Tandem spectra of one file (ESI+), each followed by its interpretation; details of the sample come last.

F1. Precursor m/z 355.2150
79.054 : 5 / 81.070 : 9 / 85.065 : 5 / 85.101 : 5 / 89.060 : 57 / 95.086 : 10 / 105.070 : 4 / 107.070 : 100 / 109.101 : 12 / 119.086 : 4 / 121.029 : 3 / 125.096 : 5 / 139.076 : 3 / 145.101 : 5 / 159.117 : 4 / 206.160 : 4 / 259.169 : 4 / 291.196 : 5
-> Tentatively 2-(2-dodecoxyethoxy)ethyl hydrogen sulfate, CCCCCCCCCCCCOCCOCCOS(=O)(=O)O or a related isomer (C16H34O6S, [M+H]+). RT = 350 s.
Peaks: 79.054 = C6H7+; 81.070 = C6H9+; 85.065 = C5H9O+; 85.101 = C6H13+; 89.060 = C4H9O2+; 95.086 = C7H11+; 107.070 = C4H11O3+; 109.101 = C8H13+; 119.086 = C9H11+; 125.096 = C8H13O+; 145.101 = C11H13+; 159.117 = C12H15+ (C4H20O6S lost)
Chance of each structure for C16H34O6S [M+H]+: 2-(2-dodecoxyethoxy)ethyl hydrogen sulfate, CCCCCCCCCCCCOCCOCCOS(=O)(=O)O, p=0.53; something else, p=0.47

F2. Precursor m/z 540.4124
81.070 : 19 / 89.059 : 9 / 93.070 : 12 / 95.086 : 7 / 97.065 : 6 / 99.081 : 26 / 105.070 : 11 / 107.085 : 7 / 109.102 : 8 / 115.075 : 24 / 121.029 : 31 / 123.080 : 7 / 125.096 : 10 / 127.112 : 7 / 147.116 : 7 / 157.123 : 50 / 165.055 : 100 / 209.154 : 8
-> C27H58NO9+; most likely C27H54O9 as [M+NH4]+. No structure assigned. A better scan would help confirm this. RT = 339 s.
Peaks: 81.070 = C6H9+; 89.059 = C4H9O2+; 93.070 = C7H9+; 95.086 = C7H11+; 97.065 = C6H9O+; 99.081 = C6H11O+; 105.070 = C8H9+; 107.085 = C8H11+; 109.102 = C8H13+; 115.075 = C6H11O2+; 121.029 = C7H5O2+; 123.080 = C8H11O+; 125.096 = C8H13O+; 127.112 = C8H15O+; 147.116 = C11H15+; 157.123 = C9H17O2+; 165.055 = C9H9O3+; 209.154 = C13H21O2+
Chance of each structure for C27H54O9 [M+NH4]+: C=CCOCC(C)OCC(C)OCC(C)OCC(C)OCC(C)OCC(C)OCC(C)OCC(C)O (in silico), p=0.10; something else, p=0.90

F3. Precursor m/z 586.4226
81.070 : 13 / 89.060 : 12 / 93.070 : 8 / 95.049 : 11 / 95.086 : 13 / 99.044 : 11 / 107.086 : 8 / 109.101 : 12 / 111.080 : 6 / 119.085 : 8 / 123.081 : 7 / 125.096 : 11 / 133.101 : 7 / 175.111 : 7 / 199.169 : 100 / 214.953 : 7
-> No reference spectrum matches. Candidate ion formulas, none certain: C34H56N3O5+, score 0.46. Low-mass fragments fit 133.101 C10H13+, 125.096 C8H13O+, 123.081 C8H11O+, 111.080 C7H11O+, 109.101 C8H13+, 107.086 C8H11+, 99.044 C5H7O2+, 95.086 C7H11+, 95.049 C6H7O+, 93.070 C7H9+, 89.060 C4H9O2+, 81.070 C6H9+. RT = 338 s

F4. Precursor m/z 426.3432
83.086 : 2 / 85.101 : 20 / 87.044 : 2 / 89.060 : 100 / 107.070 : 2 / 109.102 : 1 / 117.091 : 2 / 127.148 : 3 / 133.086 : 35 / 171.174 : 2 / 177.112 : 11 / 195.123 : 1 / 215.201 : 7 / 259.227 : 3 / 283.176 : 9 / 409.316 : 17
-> Tentatively CCCCCCCCCOCCOCCOCCOCCOCCOCCO (C21H44O7, [M+NH4]+). Likely class: Organooxygen compounds. RT = 332 s.
Peaks: 85.101 = C6H13+; 89.060 = C4H9O2+; 133.086 = C6H13O3+; 177.112 = C8H17O4+; 215.201 = C13H27O2+; 283.176 = C12H27O7+ (C9H21N lost); 409.316 = C21H45O7+ (NH3 lost)
Chance of each structure for C21H44O7 [M+NH4]+: CCCCCCCCCOCCOCCOCCOCCOCCOCCO, p=0.66; something else, p=0.34

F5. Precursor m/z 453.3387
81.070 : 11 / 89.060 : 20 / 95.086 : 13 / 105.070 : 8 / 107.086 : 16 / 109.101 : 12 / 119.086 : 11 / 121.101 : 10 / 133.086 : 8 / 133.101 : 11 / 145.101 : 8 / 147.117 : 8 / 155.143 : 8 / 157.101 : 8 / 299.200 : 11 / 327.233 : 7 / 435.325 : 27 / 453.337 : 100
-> Composition C30H45O3+; not identified further. A better scan would help confirm this. RT = 332 s.
Peaks: 81.070 = C6H9+; 95.086 = C7H11+; 105.070 = C8H9+; 107.086 = C8H11+; 109.101 = C8H13+; 119.086 = C9H11+; 121.101 = C9H13+; 133.101 = C10H13+; 145.101 = C11H13+; 147.117 = C11H15+; 155.143 = C10H19O+; 157.101 = C12H13+; 327.233 = C22H31O2+ (C8H14O lost); 435.325 = C30H43O2+ (H2O lost); 453.337 = C30H45O3+ precursor

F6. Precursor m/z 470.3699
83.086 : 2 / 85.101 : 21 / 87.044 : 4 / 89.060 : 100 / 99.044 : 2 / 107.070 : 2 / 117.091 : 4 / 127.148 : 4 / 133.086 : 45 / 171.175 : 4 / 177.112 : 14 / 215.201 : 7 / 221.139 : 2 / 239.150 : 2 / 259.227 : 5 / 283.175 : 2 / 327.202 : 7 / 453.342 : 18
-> Tentatively CCCCCCCCCOCCOCCOCCOCCOCCOCCOCCO (C23H48O8, [M+NH4]+). RT = 332 s.
Peaks: 85.101 = C6H13+; 89.060 = C4H9O2+; 133.086 = C6H13O3+; 171.175 = C11H23O+; 177.112 = C8H17O4+; 215.201 = C13H27O2+; 327.202 = C14H31O8+ (C9H21N lost); 453.342 = C23H49O8+ (NH3 lost)
Chance of each structure for C23H48O8 [M+NH4]+: CCCCCCCCCOCCOCCOCCOCCOCCOCCOCCO, p=0.62; something else, p=0.38

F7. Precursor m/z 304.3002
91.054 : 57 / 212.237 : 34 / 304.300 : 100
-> [M]+ of C21H38N: Benzododecinium, CCCCCCCCCCCC[N+](C)(C)Cc1ccccc1, or an isomer much like it. RT = 351 s.
Peaks: 91.054 = C7H7+; 212.237 = C14H30N+ (C7H8 lost); 304.300 = C21H38N+ precursor
Chance of each structure for C21H38N [M]+: Benzododecinium, CCCCCCCCCCCC[N+](C)(C)Cc1ccccc1, p=0.97; something else, p=0.03

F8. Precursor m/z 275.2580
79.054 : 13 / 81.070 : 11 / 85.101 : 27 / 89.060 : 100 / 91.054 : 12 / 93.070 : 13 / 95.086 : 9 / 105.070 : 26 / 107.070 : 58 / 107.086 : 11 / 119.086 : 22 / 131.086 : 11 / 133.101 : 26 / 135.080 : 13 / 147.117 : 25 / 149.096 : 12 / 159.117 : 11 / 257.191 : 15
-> Tentatively 2-(2-dodecoxyethoxy)ethanol, CCCCCCCCCCCCOCCOCCO or a related isomer (C16H34O3, [M+H]+). RT = 350 s.
Peaks: 79.054 = C6H7+ (C10H28O3 lost); 81.070 = C6H9+ (C10H26O3 lost); 85.101 = C6H13+ (C10H22O3 lost); 93.070 = C7H9+ (C9H26O3 lost); 95.086 = C7H11+ (C9H24O3 lost); 107.070 = C4H11O3+ (C12H24 lost); 107.086 = C8H11+ (C8H24O3 lost)
Chance of each structure for C16H34O3 [M+H]+: 2-(2-dodecoxyethoxy)ethanol, CCCCCCCCCCCCOCCOCCO, p=0.40; something else, p=0.60

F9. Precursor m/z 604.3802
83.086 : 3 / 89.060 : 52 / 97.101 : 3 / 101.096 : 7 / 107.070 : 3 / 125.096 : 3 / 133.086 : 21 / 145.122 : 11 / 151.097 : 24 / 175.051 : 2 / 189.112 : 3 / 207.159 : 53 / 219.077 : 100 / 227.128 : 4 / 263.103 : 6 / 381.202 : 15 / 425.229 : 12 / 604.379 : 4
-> Best ion formula, uncertain: C29H54N3O10+. RT = 342 s.
Peaks: 89.060 = C4H9O2+; 101.096 = C6H13O+; 133.086 = C6H13O3+; 145.122 = C8H17O2+; 151.097 = C6H15O4+; 207.159 = C10H23O4+; 219.077 = C11H11N2O3+; 227.128 = C12H19O4+; 263.103 = C13H15N2O4+; 604.379 = C29H54N3O10+ precursor
Chance of each structure for C29H50N2O10 [M+NH4]+: CCCCOCCOCCOCCOC(=O)Nc1ccc(C)c(NC(=O)OCCOCCOCCOCCCC)c1 (in silico), p=0.18; something else, p=0.82

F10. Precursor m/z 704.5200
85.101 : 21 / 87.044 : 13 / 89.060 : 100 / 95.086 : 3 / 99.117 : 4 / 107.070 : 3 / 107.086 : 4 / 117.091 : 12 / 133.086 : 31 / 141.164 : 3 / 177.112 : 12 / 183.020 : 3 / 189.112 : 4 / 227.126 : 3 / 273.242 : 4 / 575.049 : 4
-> Tentatively CCCCCCCCCCOCCOCCOCCOCCOCCOCCOCCOCCOCCOCCOCCOCCO or a related isomer (C34H70O13, [M+NH4]+). Likely class: Organooxygen compounds. RT = 351 s.
Peaks: 85.101 = C6H13+; 87.044 = C4H7O2+; 89.060 = C4H9O2+; 107.086 = C8H11+; 117.091 = C6H13O2+; 133.086 = C6H13O3+; 177.112 = C8H17O4+
Chance of each structure for C34H70O13 [M+NH4]+: CCCCCCCCCCOCCOCCOCCOCCOCCOCCOCCOCCOCCOCCOCCOCCO, p=0.53; something else, p=0.47

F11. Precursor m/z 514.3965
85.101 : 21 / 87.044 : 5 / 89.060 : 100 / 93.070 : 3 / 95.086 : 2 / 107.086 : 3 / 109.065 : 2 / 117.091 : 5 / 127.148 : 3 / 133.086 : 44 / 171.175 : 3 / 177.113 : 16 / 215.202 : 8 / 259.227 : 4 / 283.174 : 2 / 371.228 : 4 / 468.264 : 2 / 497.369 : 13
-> Tentatively CCCCCCCCCOCCOCCOCCOCCOCCOCCOCCOCCO (C25H52O9, [M+NH4]+). RT = 332 s.
Peaks: 85.101 = C6H13+; 87.044 = C4H7O2+; 89.060 = C4H9O2+; 117.091 = C6H13O2+; 133.086 = C6H13O3+; 177.113 = C8H17O4+; 215.202 = C13H27O2+; 259.227 = C15H31O3+; 371.228 = C16H35O9+ (C9H21N lost); 497.369 = C25H53O9+ (NH3 lost)
Chance of each structure for C25H52O9 [M+NH4]+: CCCCCCCCCOCCOCCOCCOCCOCCOCCOCCOCCO, p=0.64; something else, p=0.36

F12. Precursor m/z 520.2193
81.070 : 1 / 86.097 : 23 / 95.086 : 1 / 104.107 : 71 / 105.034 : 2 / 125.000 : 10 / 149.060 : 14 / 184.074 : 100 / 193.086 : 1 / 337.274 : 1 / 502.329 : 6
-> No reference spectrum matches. Formula: undetermined. Low-mass fragments fit 104.107 C5H14NO+, 86.097 C5H12N+. Commonly read as 104.107 (choline), though other structures fit. RT = 335 s

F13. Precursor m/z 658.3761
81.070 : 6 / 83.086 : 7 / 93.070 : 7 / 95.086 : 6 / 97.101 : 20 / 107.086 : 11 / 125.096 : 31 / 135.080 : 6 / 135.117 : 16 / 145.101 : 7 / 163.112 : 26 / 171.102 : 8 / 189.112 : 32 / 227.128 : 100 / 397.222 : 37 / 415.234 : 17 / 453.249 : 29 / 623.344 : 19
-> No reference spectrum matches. Formula: undetermined. Low-mass fragments fit 171.102 C9H15O3+, 163.112 C11H15O+, 145.101 C11H13+, 135.117 C10H15+, 135.080 C9H11O+, 125.096 C8H13O+, 107.086 C8H11+, 97.101 C7H13+, 95.086 C7H11+, 93.070 C7H9+, 83.086 C6H11+, 81.070 C6H9+. RT = 334 s

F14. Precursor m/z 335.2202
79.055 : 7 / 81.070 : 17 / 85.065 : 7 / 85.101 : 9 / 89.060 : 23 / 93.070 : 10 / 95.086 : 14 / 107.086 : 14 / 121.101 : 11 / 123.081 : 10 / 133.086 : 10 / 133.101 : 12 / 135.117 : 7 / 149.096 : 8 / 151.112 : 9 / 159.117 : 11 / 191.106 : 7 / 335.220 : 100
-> Best ion formula, uncertain: C18H32NaO4+. RT = 339 s.
Peaks: 79.055 = C6H7+; 81.070 = C6H9+; 85.065 = C5H9O+; 85.101 = C6H13+; 93.070 = C7H9+; 95.086 = C7H11+; 107.086 = C8H11+; 121.101 = C9H13+; 123.081 = C8H11O+; 133.101 = C10H13+; 135.117 = C10H15+; 149.096 = C10H13O+ (C8H19NaO3 lost); 151.112 = C10H15O+ (C8H17NaO3 lost); 159.117 = C12H15+ (C6H17NaO4 lost); 335.220 = C18H32NaO4+ precursor

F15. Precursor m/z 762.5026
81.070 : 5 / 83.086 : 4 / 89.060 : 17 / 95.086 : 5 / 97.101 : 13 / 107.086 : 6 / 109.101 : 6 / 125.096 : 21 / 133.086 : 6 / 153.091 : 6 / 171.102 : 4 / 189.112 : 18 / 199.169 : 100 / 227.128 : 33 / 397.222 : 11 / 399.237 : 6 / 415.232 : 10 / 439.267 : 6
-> C39H72NO13+; most likely C39H68O13 as [M+NH4]+. No structure assigned. RT = 334 s.
Peaks: 81.070 = C6H9+; 83.086 = C6H11+; 89.060 = C4H9O2+; 95.086 = C7H11+; 97.101 = C7H13+; 107.086 = C8H11+; 109.101 = C8H13+; 125.096 = C8H13O+; 133.086 = C6H13O3+; 153.091 = C9H13O2+; 189.112 = C9H17O4+; 199.169 = C12H23O2+; 227.128 = C12H19O4+; 397.222 = C21H33O7+; 399.237 = C21H35O7+; 415.232 = C21H35O8+

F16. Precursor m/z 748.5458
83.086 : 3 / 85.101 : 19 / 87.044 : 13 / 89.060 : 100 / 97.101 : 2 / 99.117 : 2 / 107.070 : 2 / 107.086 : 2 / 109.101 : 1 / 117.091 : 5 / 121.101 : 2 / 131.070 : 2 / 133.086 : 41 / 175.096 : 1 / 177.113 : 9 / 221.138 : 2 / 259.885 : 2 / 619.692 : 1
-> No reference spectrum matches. Formula: undetermined. Low-mass fragments fit 133.086 C6H13O3+, 89.060 C4H9O2+, 87.044 C4H7O2+, 85.101 C6H13+. Commonly read as 133.086 (polyethylene glycol unit), 89.060 (polyethylene glycol unit), though other structures fit. RT = 350 s

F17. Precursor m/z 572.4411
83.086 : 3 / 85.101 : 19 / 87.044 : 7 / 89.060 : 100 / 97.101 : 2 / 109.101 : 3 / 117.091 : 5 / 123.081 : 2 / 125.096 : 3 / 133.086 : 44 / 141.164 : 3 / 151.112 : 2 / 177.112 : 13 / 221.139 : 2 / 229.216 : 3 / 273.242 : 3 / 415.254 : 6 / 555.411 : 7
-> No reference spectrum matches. Formula: undetermined. Low-mass fragments fit 133.086 C6H13O3+, 117.091 C6H13O2+, 89.060 C4H9O2+, 87.044 C4H7O2+, 85.101 C6H13+. Commonly read as 133.086 (polyethylene glycol unit), 89.060 (polyethylene glycol unit), though other structures fit. RT = 352 s

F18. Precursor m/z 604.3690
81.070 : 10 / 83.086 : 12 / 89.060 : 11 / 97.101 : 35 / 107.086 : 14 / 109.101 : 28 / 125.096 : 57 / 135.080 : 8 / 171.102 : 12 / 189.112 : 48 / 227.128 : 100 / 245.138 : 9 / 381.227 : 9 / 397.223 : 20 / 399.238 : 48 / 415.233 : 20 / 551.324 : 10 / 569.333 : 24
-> Best ion formula, uncertain: C30H54NO11+. RT = 331 s.
Peaks: 81.070 = C6H9+; 83.086 = C6H11+; 89.060 = C4H9O2+; 97.101 = C7H13+; 107.086 = C8H11+; 109.101 = C8H13+; 125.096 = C8H13O+; 135.080 = C9H11O+; 171.102 = C9H15O3+; 189.112 = C9H17O4+; 227.128 = C12H19O4+; 245.138 = C12H21O5+; 381.227 = C21H33O6+; 397.223 = C21H33O7+; 399.238 = C21H35O7+; 415.233 = C21H35O8+ (C9H19NO3 lost); 551.324 = C30H47O9+ (2 H2O + NH3 lost); 569.333 = C30H49O10+ (H2O + NH3 lost)

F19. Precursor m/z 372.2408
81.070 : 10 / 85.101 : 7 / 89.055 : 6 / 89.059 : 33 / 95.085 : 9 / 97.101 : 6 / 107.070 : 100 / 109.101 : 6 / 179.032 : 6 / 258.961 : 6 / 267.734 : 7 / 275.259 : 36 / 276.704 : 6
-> Likely 2-(2-dodecoxyethoxy)ethyl hydrogen sulfate, CCCCCCCCCCCCOCCOCCOS(=O)(=O)O or a close isomer (C16H34O6S, [M+NH4]+). RT = 349 s.
Peaks: 81.070 = C6H9+; 85.101 = C6H13+; 89.059 = C4H9O2+; 95.085 = C7H11+; 97.101 = C7H13+; 107.070 = C4H11O3+; 109.101 = C8H13+; 275.259 = C16H35O3+ (H3NO3S lost)
Chance of each structure for C16H34O6S [M+NH4]+: 2-(2-dodecoxyethoxy)ethyl hydrogen sulfate, CCCCCCCCCCCCOCCOCCOS(=O)(=O)O, p=0.72; something else, p=0.28

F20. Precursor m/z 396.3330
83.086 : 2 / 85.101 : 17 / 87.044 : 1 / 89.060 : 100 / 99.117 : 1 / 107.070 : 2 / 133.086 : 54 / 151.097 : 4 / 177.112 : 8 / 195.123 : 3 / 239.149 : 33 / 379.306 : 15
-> Tentatively 2-[2-[2-[2-(2-decoxyethoxy)ethoxy]ethoxy]ethoxy]ethanol, CCCCCCCCCCOCCOCCOCCOCCOCCO or a related isomer (C20H42O6, [M+NH4]+). RT = 352 s.
Peaks: 85.101 = C6H13+; 89.060 = C4H9O2+; 133.086 = C6H13O3+; 151.097 = C6H15O4+; 177.112 = C8H17O4+; 239.149 = C10H23O6+ (C10H23N lost); 379.306 = C20H43O6+ (NH3 lost)
Chance of each structure for C20H42O6 [M+NH4]+: 2-[2-[2-[2-(2-decoxyethoxy)ethoxy]ethoxy]ethoxy]ethanol, CCCCCCCCCCOCCOCCOCCOCCOCCO, p=0.51; CCCCC(C)CCCCOCCOCCOCCOCCOCCO, p=0.06; CCCCCCC(C)CCOCCOCCOCCOCCOCCO, p=0.05; CC(C)CCCCCCCOCCOCCOCCOCCOCCO, p=0.04; CCCCCC(C)CCCOCCOCCOCCOCCOCCO, p=0.04; something else, p=0.30

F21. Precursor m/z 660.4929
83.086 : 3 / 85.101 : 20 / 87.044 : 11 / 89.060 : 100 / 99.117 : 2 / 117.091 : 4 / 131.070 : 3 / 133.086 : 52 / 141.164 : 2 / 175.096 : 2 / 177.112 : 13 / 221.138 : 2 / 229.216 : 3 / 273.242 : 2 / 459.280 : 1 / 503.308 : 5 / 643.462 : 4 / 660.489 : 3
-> Tentatively CCCCCCCCCCOCCOCCOCCOCCOCCOCCOCCOCCOCCOCCOCCO or a related isomer (C32H66O12, [M+NH4]+). Likely class: Organooxygen compounds. RT = 351 s.
Peaks: 85.101 = C6H13+; 87.044 = C4H7O2+; 89.060 = C4H9O2+; 133.086 = C6H13O3+; 177.112 = C8H17O4+; 503.308 = C22H47O12+ (C10H23N lost); 643.462 = C32H67O12+ (NH3 lost); 660.489 = C32H70NO12+ precursor
Chance of each structure for C32H66O12 [M+NH4]+: CCCCCCCCCCOCCOCCOCCOCCOCCOCCOCCOCCOCCOCCOCCO, p=0.59; something else, p=0.41

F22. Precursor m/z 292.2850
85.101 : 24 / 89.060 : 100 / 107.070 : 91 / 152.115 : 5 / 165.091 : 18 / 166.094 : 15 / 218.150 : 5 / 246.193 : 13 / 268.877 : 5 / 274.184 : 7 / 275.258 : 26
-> Tentatively 2-(2-dodecoxyethoxy)ethanol, CCCCCCCCCCCCOCCOCCO or a related isomer (C16H34O3, [M+NH4]+). RT = 349 s.
Peaks: 85.101 = C6H13+; 107.070 = C4H11O3+ (C12H27N lost); 275.258 = C16H35O3+ (NH3 lost)
Chance of each structure for C16H34O3 [M+NH4]+: 2-(2-dodecoxyethoxy)ethanol, CCCCCCCCCCCCOCCOCCO, p=0.52; 2-[2-(10-methylundecoxy)ethoxy]ethanol, CC(C)CCCCCCCCCOCCOCCO, p=0.04; 2-[2-(9-methylundecoxy)ethoxy]ethanol, CCC(C)CCCCCCCCOCCOCCO, p=0.03; something else, p=0.41

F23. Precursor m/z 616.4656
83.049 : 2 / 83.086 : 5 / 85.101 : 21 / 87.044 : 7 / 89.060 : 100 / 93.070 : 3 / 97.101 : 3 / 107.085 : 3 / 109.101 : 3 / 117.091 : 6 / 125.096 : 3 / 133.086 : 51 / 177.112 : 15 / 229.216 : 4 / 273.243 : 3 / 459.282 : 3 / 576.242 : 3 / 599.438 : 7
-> Tentatively CCCCCCCCCCOCCOCCOCCOCCOCCOCCOCCOCCOCCOCCO or a related isomer (C30H62O11, [M+NH4]+). RT = 352 s.
Peaks: 83.086 = C6H11+; 85.101 = C6H13+; 87.044 = C4H7O2+; 89.060 = C4H9O2+; 117.091 = C6H13O2+; 133.086 = C6H13O3+; 177.112 = C8H17O4+; 229.216 = C14H29O2+; 599.438 = C30H63O11+ (NH3 lost)
Chance of each structure for C30H62O11 [M+NH4]+: CCCCCCCCCCOCCOCCOCCOCCOCCOCCOCCOCCOCCOCCO, p=0.60; something else, p=0.40

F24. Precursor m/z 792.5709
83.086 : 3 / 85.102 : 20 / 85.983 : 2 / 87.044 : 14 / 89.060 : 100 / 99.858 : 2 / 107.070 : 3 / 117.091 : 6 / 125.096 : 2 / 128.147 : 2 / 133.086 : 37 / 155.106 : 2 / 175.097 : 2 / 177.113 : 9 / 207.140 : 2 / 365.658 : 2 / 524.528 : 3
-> Tentatively CCCCCCCCCCOCCOCCOCCOCCOCCOCCOCCOCCOCCOCCOCCOCCOCCOCCO or a related isomer (C38H78O15, [M+NH4]+). Likely class: Organooxygen compounds. A better scan would help confirm this. RT = 350 s.
Peaks: 85.102 = C6H13+; 87.044 = C4H7O2+; 89.060 = C4H9O2+; 117.091 = C6H13O2+; 133.086 = C6H13O3+; 177.113 = C8H17O4+
Chance of each structure for C38H78O15 [M+NH4]+: CCCCCCCCCCOCCOCCOCCOCCOCCOCCOCCOCCOCCOCCOCCOCCOCCOCCO, p=0.59; something else, p=0.41

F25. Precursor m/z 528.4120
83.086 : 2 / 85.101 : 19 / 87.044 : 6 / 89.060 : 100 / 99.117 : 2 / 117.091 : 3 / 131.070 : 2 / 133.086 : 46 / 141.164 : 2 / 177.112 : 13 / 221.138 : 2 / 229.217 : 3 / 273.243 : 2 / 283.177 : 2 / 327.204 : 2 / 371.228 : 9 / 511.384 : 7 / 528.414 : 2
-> Tentatively CCCCCCCCCCOCCOCCOCCOCCOCCOCCOCCOCCO or a related isomer (C26H54O9, [M+NH4]+). RT = 352 s.
Peaks: 85.101 = C6H13+; 87.044 = C4H7O2+; 89.060 = C4H9O2+; 133.086 = C6H13O3+; 177.112 = C8H17O4+; 371.228 = C16H35O9+ (C10H23N lost); 511.384 = C26H55O9+ (NH3 lost); 528.414 = C26H58NO9+ precursor
Chance of each structure for C26H54O9 [M+NH4]+: CCCCCCCCCCOCCOCCOCCOCCOCCOCCOCCOCCO, p=0.70; something else, p=0.30

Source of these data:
Source given for the study: Homo sapiens
Mass spectrometer: Q Exactive
Study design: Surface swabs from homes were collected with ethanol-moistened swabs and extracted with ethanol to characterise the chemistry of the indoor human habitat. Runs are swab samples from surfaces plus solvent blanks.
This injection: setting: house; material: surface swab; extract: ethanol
Title: Homechem LCMS data
Keywords: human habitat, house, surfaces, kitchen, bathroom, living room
